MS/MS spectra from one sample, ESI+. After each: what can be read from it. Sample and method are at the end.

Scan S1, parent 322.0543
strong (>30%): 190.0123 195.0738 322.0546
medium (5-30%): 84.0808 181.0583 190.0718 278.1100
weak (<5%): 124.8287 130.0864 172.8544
Mass differences fit C5H8O4 to 190.0123. Fragments with one fitting formula: 84.0808 C5H10N+. No confident formula. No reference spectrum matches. Retention 22 s.

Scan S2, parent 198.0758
strong (>30%): 198.0750 [precursor]
medium (5-30%): 87.0441 [C4H7O2+] 112.0394 [C5H6NO2+] 126.0549 [C6H8NO2+] 152.0699 [C8H10NO2+] 152.0812
weak (<5%): 70.0652 [C4H8N+] 74.0966 84.0805 [C5H10N+] 86.0347 100.0749 109.0642 [C7H9O+] 128.0453 132.9582 137.0592 [C8H9O2+] 138.0528 152.0336 [C7H6NO3+] 152.1069 153.0630 153.1024 170.0670 170.0924
Likely formula C9H11NO4 ([M+H]+, ion C9H12NO4+). Estimated probability 0.81. Retention 24 s.
Candidates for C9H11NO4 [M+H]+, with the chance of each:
- 0.05 4-(3-hydroxy-2-oxo-1-pyridinyl)butanoic acid, O=C(O)CCCn1cccc(O)c1=O
- 0.05 Endostemonine B, CC(CC(=O)O)OC(=O)c1ccc[nH]1
- 0.90 not listed

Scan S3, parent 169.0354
strong (>30%): 141.0406 [C4H5N4O2+] 169.0356 [precursor]
medium (5-30%): 96.0682 109.0760 126.0297 [C4H4N3O2+] 126.1025 152.0090
weak (<5%): 56.9653 70.0402 84.0445 97.0759 98.0350 [C3H4N3O+] 109.0283 124.0762 124.0867 125.0710 126.0551 128.9509 141.0541 144.9976 146.9613 152.0704
Likely Uric acid, O=c1[nH]c(=O)c2[nH]c(O)nc2[nH]1 (C5H4N4O3, [M+H]+). Estimated probability 0.84. Retention 25 s.
Candidates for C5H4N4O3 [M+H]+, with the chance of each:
- 0.84 Uric acid, O=c1[nH]c(=O)c2[nH]c(O)nc2[nH]1
- 0.04 2,4-dihydro-1H-pyrazolo[4,3-d]pyrimidine-3,5,7-trione, O=c1[nH]c(=O)c2[nH][nH]c(=O)c2[nH]1
- 0.12 not listed

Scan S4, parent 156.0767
strong (>30%): 110.0713 [C5H8N3+] 125.0233
medium (5-30%): 56.9653 72.9373 90.9476 95.0602 [C5H7N2+] 97.0284 [C5H5O2+] 113.9638 132.9583 147.0328 156.0769 [precursor]
weak (<5%): 70.0653 83.0605 84.0444 93.0447 95.0492 111.0553 115.9638 131.9738 137.0706 139.0388 150.9688
Tentatively histidine, NC(Cc1c[nH]cn1)C(=O)O (C6H9N3O2, [M+H]+). Estimated probability 0.56. Retention 26 s.
Candidates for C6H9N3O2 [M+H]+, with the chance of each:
- 0.56 histidine, NC(Cc1c[nH]cn1)C(=O)O
- 0.06 3-Imidazolyl-alanine, NC(Cc1ncc[nH]1)C(=O)O
- 0.04 Cc1ncc(N)n1CC(=O)O (in silico)
- 0.34 not listed

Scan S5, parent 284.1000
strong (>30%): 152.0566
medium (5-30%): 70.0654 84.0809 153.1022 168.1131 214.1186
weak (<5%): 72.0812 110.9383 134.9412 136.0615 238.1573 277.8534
Fragments with one fitting formula: 153.1022 C8H13N2O+, 84.0809 C5H10N+, 70.0654 C4H8N+. No confident formula. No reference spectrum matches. Retention 26 s.

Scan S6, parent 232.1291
strong (>30%): 140.0818 [C6H10N3O+] 172.0716 [C6H10N3O3+] 186.0873 [C7H12N3O3+] 232.1294 [precursor]
medium (5-30%): 115.0502 [C4H7N2O2+] 200.1029 [C8H14N3O3+]
weak (<5%): 72.0810 87.0554 116.0704 126.0660 [C5H8N3O+] 129.0656 144.0768 168.0769 187.0909
Ion formula probably C9H18N3O4+. Estimated probability 0.65. Retention 28 s.

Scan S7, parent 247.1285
strong (>30%): 72.0810 [C4H10N+ valine immonium] 84.0444 [C4H6NO+] 118.0862 [C5H12NO2+ from *NC(C(=O)O)C(C)C]
medium (5-30%): 130.0499 [C5H8NO3+ from *C(=O)CCC(N)C(=O)O] 184.0961 [C9H14NO3+] 230.1025 [C10H16NO5+] 247.1303 [precursor]
weak (<5%): 78.0500 157.1085 176.1182
Likely gamma-glutamylvaline, CC(C)C(NC(=O)CCC(N)C(=O)O)C(=O)O (C10H18N2O5, [M+H]+). Class: Carboxylic acids and derivatives. Estimated probability 0.71. Retention 29 s.
Candidates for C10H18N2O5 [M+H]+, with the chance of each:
- 0.71 gamma-glutamylvaline, CC(C)C(NC(=O)CCC(N)C(=O)O)C(=O)O
- 0.04 2-amino-5-[[(1S)-1-carboxybutyl]amino]-5-oxopentanoic acid, CCCC(NC(=O)CCC(N)C(=O)O)C(=O)O
- 0.25 not listed

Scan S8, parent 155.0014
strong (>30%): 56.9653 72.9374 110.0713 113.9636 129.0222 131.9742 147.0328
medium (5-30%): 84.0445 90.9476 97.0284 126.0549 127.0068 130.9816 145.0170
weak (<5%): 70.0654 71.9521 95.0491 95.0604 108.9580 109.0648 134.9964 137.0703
Likely calcium adduct ion: CaC5H7O3+. Estimated probability 0.52. Retention 29 s.

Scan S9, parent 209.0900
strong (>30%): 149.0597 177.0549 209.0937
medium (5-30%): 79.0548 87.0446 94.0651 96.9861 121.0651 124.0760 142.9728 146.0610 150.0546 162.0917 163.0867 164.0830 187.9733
Fragments with one fitting formula: 124.0760 C7H10NO+, 94.0651 C6H8N+, 87.0446 C4H7O2+, 79.0548 C6H7+. No confident formula. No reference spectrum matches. Retention 29 s.

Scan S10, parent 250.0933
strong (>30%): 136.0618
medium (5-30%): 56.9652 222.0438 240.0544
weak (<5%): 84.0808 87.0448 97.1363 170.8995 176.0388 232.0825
Fragments with one fitting formula: 136.0618 C5H6N5+. Candidate ion formulas, none certain: C10H12N5O3+, score 0.67. Top candidate: [M+H]+ of C10H11N5O3. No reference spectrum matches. Retention 29 s.

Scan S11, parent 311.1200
strong (>30%): 70.0654 [C4H8N+] 136.0757 [C8H10NO+] 165.0545 [C9H9O3+] 182.0807 [C9H12NO3+]
medium (5-30%): 84.0443 [C4H6NO+] 116.0704 [C5H10NO2+] 119.0489 [C8H7O+] 123.0438 [C7H7O2+] 130.0498 [C5H8NO3+] 147.0431 [C9H7O2+] 180.0535 213.1230 [C10H17N2O3+] 286.2766
Ion formula probably C12H20N2NaO6+. The call may need more than this one scan. Estimated probability 0.59. Retention 32 s.
Candidates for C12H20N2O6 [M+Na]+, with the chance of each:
- 0.10 CC(=O)NC(CCC(=O)NC(C(=O)O)C(C)C)C(=O)O (in silico)
- 0.05 CCCC(NC(=O)CCC(NC(C)=O)C(=O)O)C(=O)O
- 0.85 not listed

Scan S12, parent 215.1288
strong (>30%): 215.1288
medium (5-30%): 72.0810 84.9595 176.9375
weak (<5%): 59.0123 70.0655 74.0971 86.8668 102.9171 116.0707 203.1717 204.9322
Fragments with one fitting formula: 72.0810 C4H10N+, 70.0655 C4H8N+, 59.0123 C2H3O2+. Candidate ion formulas, none certain: C12H15N4+, score 0.17. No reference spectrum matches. Retention 36 s.

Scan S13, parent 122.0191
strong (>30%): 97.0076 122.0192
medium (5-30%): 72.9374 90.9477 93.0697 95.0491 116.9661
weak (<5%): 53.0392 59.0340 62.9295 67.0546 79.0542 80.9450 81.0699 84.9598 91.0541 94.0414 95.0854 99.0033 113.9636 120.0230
Reads as inorganic or metal-containing ion. A better scan would help confirm this. Estimated probability 0.78. Retention 52 s.

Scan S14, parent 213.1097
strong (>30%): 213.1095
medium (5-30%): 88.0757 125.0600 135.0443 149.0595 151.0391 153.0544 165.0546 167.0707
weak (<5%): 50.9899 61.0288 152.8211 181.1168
Fragments with one fitting formula: 167.0707 C9H11O3+, 153.0544 C8H9O3+, 88.0757 C4H10NO+, 61.0288 C2H5O2+. No confident formula. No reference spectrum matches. Retention 55 s.

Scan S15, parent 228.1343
strong (>30%): 86.0965 [C5H12N+] 228.1345 [precursor]
medium (5-30%): 116.0708 [C5H10NO2+]
weak (<5%): 87.0555 154.1146 182.1284 [C9H16N3O+] 200.1396 [C9H18N3O2+]
Likely formula C10H17N3O3 ([M+H]+, ion C10H18N3O3+). Estimated probability 0.76. Retention 62 s.
Candidates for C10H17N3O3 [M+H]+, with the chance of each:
- 0.19 CCC(C)C(NC(=O)C=CC(=N)N)C(=O)O (in silico)
- 0.81 not listed

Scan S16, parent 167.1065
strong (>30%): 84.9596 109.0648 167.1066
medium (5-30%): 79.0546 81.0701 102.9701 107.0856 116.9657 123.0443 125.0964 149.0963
Likely formula C10H14O2 ([M+H]+, ion C10H15O2+). Retention 77 s.

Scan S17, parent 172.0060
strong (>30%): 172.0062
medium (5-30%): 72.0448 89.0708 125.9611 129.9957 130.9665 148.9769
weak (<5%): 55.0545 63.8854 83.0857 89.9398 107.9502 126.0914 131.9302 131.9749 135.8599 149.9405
Mass differences fit C2H2O to 129.9957. No confident formula. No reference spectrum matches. Retention 84 s.

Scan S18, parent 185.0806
strong (>30%): 125.0595 [C7H9O2+] 153.0545 [C8H9O3+]
medium (5-30%): 84.9596 126.0910 154.0621 [C8H10O3+•] 185.0808 [precursor]
weak (<5%): 68.9540 74.9373 90.0595 91.0344 115.0178
Likely 3,4,5-Trimethoxyphenol, COc1cc(O)cc(OC)c1OC or a close isomer (C9H12O4, [M+H]+). Estimated probability 0.76. Retention 113 s.
Candidates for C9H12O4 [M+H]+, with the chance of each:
- 0.26 3,4,5-Trimethoxyphenol, COc1cc(O)cc(OC)c1OC
- 0.06 2,3,5-trimethoxyphenol, COc1cc(O)c(OC)c(OC)c1
- 0.06 2,4,5-trimethoxyphenol, COc1cc(OC)c(OC)cc1O
- 0.05 2,4,6-Trimethoxyphenol, COc1cc(OC)c(O)c(OC)c1
- 0.57 not listed

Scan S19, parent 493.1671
strong (>30%): 205.0468 [C9H10NaO4+] 493.1666 [precursor]
medium (5-30%): 106.0633 119.1612 160.8574 196.2273 266.0763 [C11H15NaO6+•] 327.0134 337.1624 [C16H26NaO6+] 421.8202
Likely formula C22H30O11 ([M+Na]+, ion C22H30NaO11+). A better scan would help confirm this. Estimated probability 0.91. Retention 116 s.
Candidates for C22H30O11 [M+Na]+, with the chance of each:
- 0.16 COc1cc(C(O)C(CO)Oc2c(OC)cc(C(O)C(O)CO)cc2OC)cc(OC)c1O (in silico)
- 0.84 not listed

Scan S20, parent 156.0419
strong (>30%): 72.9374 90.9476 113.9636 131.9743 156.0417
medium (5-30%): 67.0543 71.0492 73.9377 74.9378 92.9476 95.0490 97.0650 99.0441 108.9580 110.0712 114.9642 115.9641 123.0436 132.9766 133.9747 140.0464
Fragments with one fitting formula: 99.0441 C5H7O2+, 95.0490 C6H7O+. No confident formula. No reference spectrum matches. Retention 117 s.

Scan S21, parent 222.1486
strong (>30%): 87.0441 [C4H7O2+] 136.1120 [C9H14N+] 222.1488 [precursor]
weak (<5%): 150.8974
Ion formula probably C13H20NO2+. Estimated probability 0.89. Retention 123 s.

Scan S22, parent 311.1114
strong (>30%): 197.0802 [C10H13O4+] 221.0815 [C12H13O4+] 293.1354
medium (5-30%): 189.1627
Ion formula probably C15H19O7+. Estimated probability 0.88. Retention 124 s.

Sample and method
Source: Homo sapiens
Mass spectrometer: Q Exactive
Preparation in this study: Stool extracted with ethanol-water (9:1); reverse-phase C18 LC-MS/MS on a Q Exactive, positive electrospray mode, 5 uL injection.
Treatment: sleep restriction/sleep loss
Time: visit 1
Extract: ethanol-water (9:1)
Method: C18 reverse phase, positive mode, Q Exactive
Material: stool
Dataset: ONR Primary - Stool
Keywords: metabolomics, GNPS, Humans, Sleep
